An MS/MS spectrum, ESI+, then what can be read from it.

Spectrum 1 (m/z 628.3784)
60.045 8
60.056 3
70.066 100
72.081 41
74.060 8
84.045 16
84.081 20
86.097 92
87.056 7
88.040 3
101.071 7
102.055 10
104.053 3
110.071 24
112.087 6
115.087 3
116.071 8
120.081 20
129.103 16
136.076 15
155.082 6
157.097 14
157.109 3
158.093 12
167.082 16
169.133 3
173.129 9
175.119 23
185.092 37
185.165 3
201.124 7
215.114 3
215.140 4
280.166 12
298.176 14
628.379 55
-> Tentative composition C27H50N9O8+. A better scan would help confirm this. Elutes at 3.1 min.
Assigned peaks: m/z 60.045 C2H6NO+ | m/z 70.066 C4H8N+ | m/z 72.081 C4H10N+ | m/z 74.060 C3H8NO+ | m/z 84.045 C4H6NO+ | m/z 84.081 C5H10N+ | m/z 86.097 C5H12N+ | m/z 87.056 C3H7N2O+ | m/z 101.071 C4H9N2O+ | m/z 102.055 C4H8NO2+ | m/z 110.071 C5H8N3+ | m/z 112.087 C5H10N3+ | m/z 116.071 C5H10NO2+ | m/z 120.081 C8H10N+ | m/z 129.103 C6H13N2O+ | m/z 136.076 C8H10NO+ | m/z 155.082 C7H11N2O2+ | m/z 157.097 C7H13N2O2+ | m/z 158.093 C6H12N3O2+ | m/z 167.082 C8H11N2O2+ | m/z 173.129 C8H17N2O2+ | m/z 175.119 C6H15N4O2+ | m/z 185.092 C8H13N2O3+ | m/z 201.124 C9H17N2O3+ | m/z 280.166 C14H22N3O3+ | m/z 298.176 C14H24N3O4+ | m/z 628.379 C27H50N9O8+ precursor

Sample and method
Source: Mus musculus
Mass spectrometer: Q Exactive
This injection: material: colon; method: reverse phase C18, positive ESI, Q Exactive; extract: methanol-water (1:1)
Project: ABX 3D Mouse Plates 1-16
Keywords: 3DMouse
